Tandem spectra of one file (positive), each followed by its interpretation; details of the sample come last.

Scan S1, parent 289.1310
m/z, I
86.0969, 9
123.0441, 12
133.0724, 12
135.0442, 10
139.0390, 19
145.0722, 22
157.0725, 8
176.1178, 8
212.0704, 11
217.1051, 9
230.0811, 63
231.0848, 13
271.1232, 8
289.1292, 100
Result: Best ion formula, uncertain: C14H17N4O3+. This scan alone may not settle the call. Retention time: 39 s.
Peak assignments: 289.1292 precursor; 230.0811 C13H12NO3+ loss of CH5N3; 212.0704 C13H10NO2+ loss of CH7N3O; 176.1178 C10H14N3+ loss of C4H3NO3; 157.0725 C5H9N4O2+ loss of C9H8O; 145.0722 C4H9N4O2+ loss of C10H8O; 139.0390 C7H7O3+ loss of C7H10N4; 135.0442 C8H7O2+ loss of C6H10N4O; 123.0441 C7H7O2+ loss of C7H10N4O; 86.0969 C5H12N+

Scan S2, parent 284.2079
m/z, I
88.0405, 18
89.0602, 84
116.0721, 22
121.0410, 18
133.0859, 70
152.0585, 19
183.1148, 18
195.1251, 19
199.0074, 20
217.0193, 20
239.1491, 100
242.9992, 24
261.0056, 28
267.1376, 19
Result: Likely formula C12H26O6 ([M+NH4]+, ion C12H30NO6+). Likely class: Organooxygen compounds. This scan alone may not settle the call. Retention time: 39 s.
Peak assignments: 239.1491 C10H23O6+ loss of C2H7N; 89.0602 C4H9O2+ loss of C8H21NO4
Possible structures for C12H26O6 [M+NH4]+ (probability): 3,6,9,12,15-Pentaoxaheptadecan-1-ol, CCOCCOCCOCCOCCOCCO, p=44%; other, p=56%

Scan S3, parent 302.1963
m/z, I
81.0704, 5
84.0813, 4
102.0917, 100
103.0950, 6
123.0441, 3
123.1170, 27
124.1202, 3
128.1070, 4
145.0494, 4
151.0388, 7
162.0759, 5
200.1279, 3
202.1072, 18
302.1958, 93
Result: Best ion formula, uncertain: C15H28NO5+. Retention time: 41 s.
Peak assignments: 302.1958 precursor; 202.1072 C9H16NO4+ loss of C6H12O; 162.0759 C6H12NO4+ loss of C9H16O; 151.0388 C8H7O3+ loss of C7H21NO2; 128.1070 C7H14NO+ loss of C8H14O4; 123.1170 C9H15+ loss of C6H13NO5; 102.0917 C5H12NO+; 81.0704 C6H9+
Possible structures for C15H27NO5 [M+H]+ (probability): CC1(C)CC(O)CC(C)(C)N1CCOC(=O)CCC(=O)O, p=41%; CC1(C)CC(OC(=O)CCC(=O)O)CC(C)(C)N1CCO, p=8%; other, p=51%

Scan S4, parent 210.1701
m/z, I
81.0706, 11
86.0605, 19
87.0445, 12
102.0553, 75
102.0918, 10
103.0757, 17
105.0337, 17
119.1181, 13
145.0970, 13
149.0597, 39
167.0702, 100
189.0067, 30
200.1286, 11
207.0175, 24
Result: No confident formula. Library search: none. Retention time: 42 s.

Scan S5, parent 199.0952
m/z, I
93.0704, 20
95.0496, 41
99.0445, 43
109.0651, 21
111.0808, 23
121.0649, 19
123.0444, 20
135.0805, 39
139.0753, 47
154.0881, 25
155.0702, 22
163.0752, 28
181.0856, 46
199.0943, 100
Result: Losses from the precursor: H2O to 181.0856, 2 H2O to 163.0752, C2H4O2 to 139.0753, CH2O2 + H2O to 135.0805. Small ions: 123.0444 C7H7O2+, 111.0808 C7H11O+, 109.0651 C7H9O+, 99.0445 C5H7O2+, 95.0496 C6H7O+, 93.0704 C7H9+. No confident formula. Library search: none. Retention time: 43 s.

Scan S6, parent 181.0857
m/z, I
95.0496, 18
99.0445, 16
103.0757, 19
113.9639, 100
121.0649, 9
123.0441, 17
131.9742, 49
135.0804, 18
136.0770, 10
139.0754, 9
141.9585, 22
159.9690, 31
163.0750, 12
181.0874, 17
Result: Best ion formula, uncertain: C10H13O3+. Some main peaks are unassigned, so the spectrum may be mixed. Retention time: 43 s.

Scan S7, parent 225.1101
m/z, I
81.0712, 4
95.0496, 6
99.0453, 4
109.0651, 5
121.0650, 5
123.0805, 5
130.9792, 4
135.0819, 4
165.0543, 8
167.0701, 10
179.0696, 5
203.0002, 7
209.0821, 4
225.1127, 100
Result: Losses from the precursor: C2H6O to 179.0696. No confident formula. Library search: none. Retention time: 44 s.

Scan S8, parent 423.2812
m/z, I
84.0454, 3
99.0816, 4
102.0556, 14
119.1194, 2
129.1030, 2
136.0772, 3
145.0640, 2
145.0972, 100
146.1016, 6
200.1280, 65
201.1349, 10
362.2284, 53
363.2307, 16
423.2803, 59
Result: Small ions: 145.0972 C6H13N2O2+, 102.0556 C4H8NO2+. No confident formula. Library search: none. Retention time: 44 s.

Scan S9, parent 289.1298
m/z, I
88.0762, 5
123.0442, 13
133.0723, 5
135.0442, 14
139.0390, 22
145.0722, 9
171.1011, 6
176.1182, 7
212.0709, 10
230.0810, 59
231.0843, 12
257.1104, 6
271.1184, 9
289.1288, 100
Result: Likely formula C14H16N4O3 ([M+H]+, ion C14H17N4O3+). Retention time: 44 s.
Peak assignments: 289.1288 precursor; 271.1184 C14H15N4O2+ loss of H2O; 230.0810 C13H12NO3+ loss of CH5N3; 212.0709 C13H10NO2+ loss of CH7N3O; 176.1182 C10H14N3+ loss of C4H3NO3; 145.0722 C4H9N4O2+ loss of C10H8O; 139.0390 C7H7O3+ loss of C7H10N4; 135.0442 C8H7O2+ loss of C6H10N4O; 123.0442 C7H7O2+ loss of C7H10N4O; 88.0762 C4H10NO+

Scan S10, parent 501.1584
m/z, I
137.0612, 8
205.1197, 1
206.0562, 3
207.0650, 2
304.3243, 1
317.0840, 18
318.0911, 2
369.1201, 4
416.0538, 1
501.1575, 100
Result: Tentatively COc1cc(OC)c(OC2OC(COC3OCC(O)(CO)C3O)C(O)C(O)C2O)c(OC)c1 or a related isomer (C20H30O13, [M+Na]+). Likely class: Organooxygen compounds. Retention time: 45 s.
Peak assignments: 501.1575 precursor; 369.1201 C17H21O9+ loss of C3H9NaO4; 317.0840 C11H18NaO9+ loss of C9H12O4; 207.0650 C11H11O4+; 206.0562 C9H11NaO4+•; 205.1197 C11H18NaO2+

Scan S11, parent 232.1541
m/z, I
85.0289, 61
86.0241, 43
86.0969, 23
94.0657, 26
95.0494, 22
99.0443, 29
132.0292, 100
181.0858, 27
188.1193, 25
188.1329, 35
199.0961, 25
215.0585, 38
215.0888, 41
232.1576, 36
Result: Ion formula C11H22NO4+; adduct and structure open. Retention time: 46 s.

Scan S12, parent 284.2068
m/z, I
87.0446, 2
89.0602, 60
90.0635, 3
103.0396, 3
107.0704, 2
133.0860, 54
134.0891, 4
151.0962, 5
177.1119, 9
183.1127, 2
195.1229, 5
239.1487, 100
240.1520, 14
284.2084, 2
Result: [M+NH4]+ of C12H26O6; best candidate, uncertain: 3,6,9,12,15-Pentaoxaheptadecan-1-ol, CCOCCOCCOCCOCCOCCO. Likely class: Organooxygen compounds. Retention time: 46 s.
Peak assignments: 284.2084 precursor; 239.1487 C10H23O6+ loss of C2H7N; 195.1229 C8H19O5+ loss of C4H11NO; 151.0962 C6H15O4+ loss of C6H15NO2; 89.0602 C4H9O2+ loss of C8H21NO4
Possible structures for C12H26O6 [M+NH4]+ (probability): 3,6,9,12,15-Pentaoxaheptadecan-1-ol, CCOCCOCCOCCOCCOCCO, p=55%; other, p=45%

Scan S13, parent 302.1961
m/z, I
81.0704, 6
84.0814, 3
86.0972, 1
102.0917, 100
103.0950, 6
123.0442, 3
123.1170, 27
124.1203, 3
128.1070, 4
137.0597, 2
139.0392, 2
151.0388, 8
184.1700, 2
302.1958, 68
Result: [M+H]+ of C15H27NO5; best candidate, uncertain: CC1(C)CC(OC(=O)CCC(=O)O)CC(C)(C)N1CCO. Retention time: 46 s.
Peak assignments: 302.1958 precursor; 151.0388 C8H7O3+ loss of C7H21NO2; 123.1170 C9H15+ loss of C6H13NO5; 102.0917 C5H12NO+; 81.0704 C6H9+
Possible structures for C15H27NO5 [M+H]+ (probability): CC1(C)CC(OC(=O)CCC(=O)O)CC(C)(C)N1CCO, p=65%; CC1(C)CC(O)CC(C)(C)N1CCOC(=O)CCC(=O)O, p=5%; CCON1C(C)(C)CC(OC(=O)CCC(=O)O)CC1(C)C, p=4%; CC(O)N1C(C)(C)CC(OC(=O)CCC(=O)O)CC1(C)C, p=3%; other, p=23%

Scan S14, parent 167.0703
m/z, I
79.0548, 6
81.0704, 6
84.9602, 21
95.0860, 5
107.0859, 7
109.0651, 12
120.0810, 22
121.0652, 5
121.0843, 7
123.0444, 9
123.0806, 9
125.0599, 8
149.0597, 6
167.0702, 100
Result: Losses from the precursor: H2O to 149.0597, C2H2O to 125.0599, CO2 to 123.0806, C3H2O3 to 81.0704. Small ions: 125.0599 C7H9O2+, 123.0806 C8H11O+, 123.0444 C7H7O2+, 121.0652 C8H9O+, 109.0651 C7H9O+, 107.0859 C8H11+, 95.0860 C7H11+, 81.0704 C6H9+, 79.0548 C6H7+. No confident formula. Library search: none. Retention time: 46 s.

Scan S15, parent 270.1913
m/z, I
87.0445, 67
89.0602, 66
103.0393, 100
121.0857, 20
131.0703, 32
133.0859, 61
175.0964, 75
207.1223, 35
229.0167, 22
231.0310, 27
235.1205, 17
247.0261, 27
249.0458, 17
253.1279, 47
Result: Likely formula C11H24O6 ([M+NH4]+, ion C11H28NO6+). Retention time: 47 s.
Peak assignments: 207.1223 C9H19O5+ loss of C2H9NO; 175.0964 C8H15O4+ loss of C3H13NO2; 131.0703 C6H11O3+ loss of C5H17NO3; 121.0857 C5H13O3+ loss of C6H15NO3; 103.0393 C4H7O3+ loss of C7H21NO3; 89.0602 C4H9O2+ loss of C7H19NO4; 87.0445 C4H7O2+ loss of C7H21NO4

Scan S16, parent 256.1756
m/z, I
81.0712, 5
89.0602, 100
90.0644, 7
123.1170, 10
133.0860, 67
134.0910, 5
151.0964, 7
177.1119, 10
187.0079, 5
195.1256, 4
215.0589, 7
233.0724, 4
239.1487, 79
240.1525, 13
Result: [M+NH4]+ of C10H22O6, probably pentaethylene glycol, OCCOCCOCCOCCOCCO. Likely class: Organooxygen compounds. Retention time: 47 s.
Peak assignments: 239.1487 C10H23O6+ loss of NH3; 177.1119 C8H17O4+ (*CCOCCOCCOCCO); 151.0964 C6H15O4+ (*OCCOCCOCCO); 123.1170 C9H15+ loss of CH11NO6; 89.0602 C4H9O2+ (*CCOCCO)
Possible structures for C10H22O6 [M+NH4]+ (probability): pentaethylene glycol, OCCOCCOCCOCCOCCO, p=88%; other, p=12%

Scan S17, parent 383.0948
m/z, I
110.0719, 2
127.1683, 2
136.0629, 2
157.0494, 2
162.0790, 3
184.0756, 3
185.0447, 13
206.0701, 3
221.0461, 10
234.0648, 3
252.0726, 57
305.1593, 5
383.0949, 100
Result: Best ion formula, uncertain: C15H20NaO10+. Retention time: 48 s.

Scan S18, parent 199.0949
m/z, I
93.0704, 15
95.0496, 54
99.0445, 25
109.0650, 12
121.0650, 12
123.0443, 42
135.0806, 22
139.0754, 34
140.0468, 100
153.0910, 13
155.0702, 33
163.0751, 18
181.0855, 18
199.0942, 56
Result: Losses from the precursor: H2O to 181.0855, 2 H2O to 163.0751. Small ions: 123.0443 C7H7O2+, 121.0650 C8H9O+, 109.0650 C7H9O+. No confident formula. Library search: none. Retention time: 49 s.

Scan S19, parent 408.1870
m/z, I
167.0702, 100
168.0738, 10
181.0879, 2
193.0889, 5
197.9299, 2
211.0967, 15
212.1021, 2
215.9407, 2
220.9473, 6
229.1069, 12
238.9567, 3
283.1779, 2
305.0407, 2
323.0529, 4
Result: Tentatively COc1cc(CC(O)CO)cc(OC)c1OC1OC(CO)C(O)C(O)C1O or a related isomer (C17H26O10, [M+NH4]+). Retention time: 49 s.
Peak assignments: 229.1069 C11H17O5+ loss of C6H13NO5; 211.0967 C11H15O4+ loss of C6H15NO6; 167.0702 C9H11O3+
Possible structures for C17H26O10 [M+NH4]+ (probability): COc1cc(CC(O)CO)cc(OC)c1OC1OC(CO)C(O)C(O)C1O, p=52%; Todatriol glucoside, COc1cc(CC(O)COC2OC(CO)C(O)C(O)C2O)cc(O)c1OC, p=10%; COc1cc(CC(O)COC2OC(CO)C(O)C(O)C2O)cc(OC)c1O, p=6%; other, p=32%

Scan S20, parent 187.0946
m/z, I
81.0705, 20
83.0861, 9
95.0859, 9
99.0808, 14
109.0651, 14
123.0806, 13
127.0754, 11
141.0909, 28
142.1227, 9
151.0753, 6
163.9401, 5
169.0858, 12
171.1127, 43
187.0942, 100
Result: No confident formula. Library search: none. Retention time: 49 s.

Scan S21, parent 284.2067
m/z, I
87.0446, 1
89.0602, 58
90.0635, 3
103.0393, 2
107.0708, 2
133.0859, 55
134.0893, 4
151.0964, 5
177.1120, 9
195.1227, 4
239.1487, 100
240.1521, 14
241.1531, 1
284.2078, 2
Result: [M+NH4]+ of C12H26O6; best candidate, uncertain: 3,6,9,12,15-Pentaoxaheptadecan-1-ol, CCOCCOCCOCCOCCOCCO. Likely class: Organooxygen compounds. Retention time: 52 s.
Peak assignments: 284.2078 precursor; 239.1487 C10H23O6+ loss of C2H7N; 195.1227 C8H19O5+ loss of C4H11NO; 151.0964 C6H15O4+ loss of C6H15NO2; 89.0602 C4H9O2+ loss of C8H21NO4
Possible structures for C12H26O6 [M+NH4]+ (probability): 3,6,9,12,15-Pentaoxaheptadecan-1-ol, CCOCCOCCOCCOCCOCCO, p=55%; other, p=45%

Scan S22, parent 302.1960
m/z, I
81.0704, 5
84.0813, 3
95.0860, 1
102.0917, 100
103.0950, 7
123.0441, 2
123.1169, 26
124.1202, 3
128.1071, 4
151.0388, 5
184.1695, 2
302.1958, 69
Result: [M+H]+ of C15H27NO5; best candidate, uncertain: CC1(C)CC(OC(=O)CCC(=O)O)CC(C)(C)N1CCO. Retention time: 52 s.
Peak assignments: 302.1958 precursor; 151.0388 C8H7O3+ loss of C7H21NO2; 123.1169 C9H15+ loss of C6H13NO5; 102.0917 C5H12NO+; 81.0704 C6H9+
Possible structures for C15H27NO5 [M+H]+ (probability): CC1(C)CC(OC(=O)CCC(=O)O)CC(C)(C)N1CCO, p=66%; CC1(C)CC(O)CC(C)(C)N1CCOC(=O)CCC(=O)O, p=5%; CCON1C(C)(C)CC(OC(=O)CCC(=O)O)CC1(C)C, p=4%; CC(O)N1C(C)(C)CC(OC(=O)CCC(=O)O)CC1(C)C, p=3%; other, p=22%

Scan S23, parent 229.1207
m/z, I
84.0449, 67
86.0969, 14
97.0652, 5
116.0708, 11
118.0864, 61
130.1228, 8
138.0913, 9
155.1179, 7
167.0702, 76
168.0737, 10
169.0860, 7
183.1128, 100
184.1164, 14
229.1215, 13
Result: Small ions: 97.0652 C6H9O+, 86.0969 C5H12N+, 84.0449 C4H6NO+. No confident formula. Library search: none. Retention time: 53 s.

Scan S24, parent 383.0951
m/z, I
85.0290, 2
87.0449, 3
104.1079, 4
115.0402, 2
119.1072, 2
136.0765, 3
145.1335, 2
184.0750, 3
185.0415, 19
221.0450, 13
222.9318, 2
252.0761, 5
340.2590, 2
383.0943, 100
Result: [M+Na]+ of C15H20O10; probably COc1cc(C(=O)OC2OC(CO)C(O)C(O)C2O)cc(O)c1OC or a near isomer. Retention time: 54 s.
Peak assignments: 383.0943 precursor; 221.0450 C11H9O5+ loss of C4H11NaO5; 185.0415 C6H10NaO5+ loss of C9H10O5; 119.1072 C6H15O2+; 87.0449 C4H7O2+; 85.0290 C4H5O2+
Possible structures for C15H20O10 [M+Na]+ (probability): Benzoic acid + 1O, 2MeO, O-Hex, COc1cc(C(=O)OC2OC(CO)C(O)C(O)C2O)cc(OC)c1O, p=11%; Glucosyringic acid, COc1cc(C(=O)O)cc(OC)c1OC1OC(CO)C(O)C(O)C1O, p=10%; COc1cc(C(=O)OC2OC(CO)C(O)C(O)C2O)cc(O)c1OC, p=5%; other, p=74%

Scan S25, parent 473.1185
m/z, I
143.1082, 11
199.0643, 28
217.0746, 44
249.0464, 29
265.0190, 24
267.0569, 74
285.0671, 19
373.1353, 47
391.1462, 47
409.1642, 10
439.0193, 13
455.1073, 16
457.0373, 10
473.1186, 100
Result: Losses from the precursor: H2O to 455.1073. Candidate ion formulas, none certain: C20H23F2N2O7S+, score 0.19. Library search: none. Retention time: 54 s.

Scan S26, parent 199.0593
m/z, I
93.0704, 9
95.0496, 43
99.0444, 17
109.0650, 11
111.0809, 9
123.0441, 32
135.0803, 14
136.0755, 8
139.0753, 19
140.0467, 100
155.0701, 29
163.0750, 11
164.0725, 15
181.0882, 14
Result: Tentatively Syringic acid, COc1cc(C(=O)O)cc(OC)c1O or a related isomer (C9H10O5, [M+H]+). Likely class: Benzene and substituted derivatives. Retention time: 55 s.
Peak assignments: 155.0701 C8H11O3+ loss of CO2; 140.0467 C7H8O3+•; 123.0441 C7H7O2+ loss of C2H4O3; 111.0809 C7H11O+ loss of C2O4; 109.0650 C7H9O+ loss of C2H2O4; 99.0444 C5H7O2+ loss of C4H4O3; 95.0496 C6H7O+ loss of C3H4O4; 93.0704 C7H9+ loss of C2H2O5
Possible structures for C9H10O5 [M+H]+ (probability): Syringic acid, COc1cc(C(=O)O)cc(OC)c1O, p=33%; 3-Hydroxy-4,5-dimethoxybenzoic acid, COc1cc(C(=O)O)cc(O)c1OC, p=16%; other, p=51%

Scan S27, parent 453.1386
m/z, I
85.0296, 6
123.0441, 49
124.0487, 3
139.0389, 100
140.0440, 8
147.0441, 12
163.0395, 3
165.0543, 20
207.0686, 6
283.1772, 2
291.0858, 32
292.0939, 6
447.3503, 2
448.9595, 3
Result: Tentatively Catechin 7-O-glucopyranoside, OCC1OC(Oc2cc(O)c3c(c2)OC(c2ccc(O)c(O)c2)C(O)C3)C(O)C(O)C1O or a related isomer (C21H24O11, [M+H]+). Likely class: Flavonoids. Retention time: 55 s.
Peak assignments: 291.0858 C15H15O6+ loss of C6H10O5; 165.0543 C9H9O3+; 147.0441 C9H7O2+; 139.0389 C7H7O3+; 123.0441 C7H7O2+
Possible structures for C21H24O11 [M+H]+ (probability): Catechin 7-O-glucopyranoside, OCC1OC(Oc2cc(O)c3c(c2)OC(c2ccc(O)c(O)c2)C(O)C3)C(O)C(O)C1O, p=50%; Catechin-5-O-glucoside, OCC1OC(Oc2cc(O)cc3c2CC(O)C(c2ccc(O)c(O)c2)O3)C(O)C(O)C1O, p=17%; Catechin 4'-O-glucopyranoside, OCC1OC(Oc2ccc(C3Oc4cc(O)cc(O)c4CC3O)cc2O)C(O)C(O)C1O, p=7%; Catechin 3'-glucoside, OCC1OC(Oc2cc(C3Oc4cc(O)cc(O)c4CC3O)ccc2O)C(O)C(O)C1O, p=5%; other, p=21%

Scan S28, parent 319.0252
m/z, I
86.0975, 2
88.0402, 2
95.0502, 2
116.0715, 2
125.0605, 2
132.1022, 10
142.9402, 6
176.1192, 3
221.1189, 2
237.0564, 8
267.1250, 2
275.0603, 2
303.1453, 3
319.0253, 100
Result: Small ions: 125.0605 C7H9O2+, 116.0715 C5H10NO2+, 88.0402 C3H6NO2+. No confident formula. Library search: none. Retention time: 57 s.

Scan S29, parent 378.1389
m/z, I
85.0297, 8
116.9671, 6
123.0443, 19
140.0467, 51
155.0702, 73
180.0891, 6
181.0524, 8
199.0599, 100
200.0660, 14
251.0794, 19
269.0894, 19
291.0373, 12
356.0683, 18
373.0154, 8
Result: [M+NH4]+ of C15H20O10; probably Benzoic acid + 1O, 2MeO, O-Hex, COc1cc(C(=O)OC2OC(CO)C(O)C(O)C2O)cc(OC)c1O or a near isomer. Likely class: Tannins. Retention time: 57 s.
Peak assignments: 269.0894 C12H15NO6+•; 251.0794 C12H13NO5+•; 199.0599 C9H11O5+ loss of C6H13NO5; 155.0702 C8H11O3+; 140.0467 C7H8O3+•; 123.0443 C7H7O2+

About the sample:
Source given for the study: environmental samples
Acquired on: Q Exactive
Preparation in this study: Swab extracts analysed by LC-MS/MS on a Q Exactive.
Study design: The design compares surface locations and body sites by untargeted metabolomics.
Area: driver
Material: car surface swab
Title: MS Human habitat Group 3
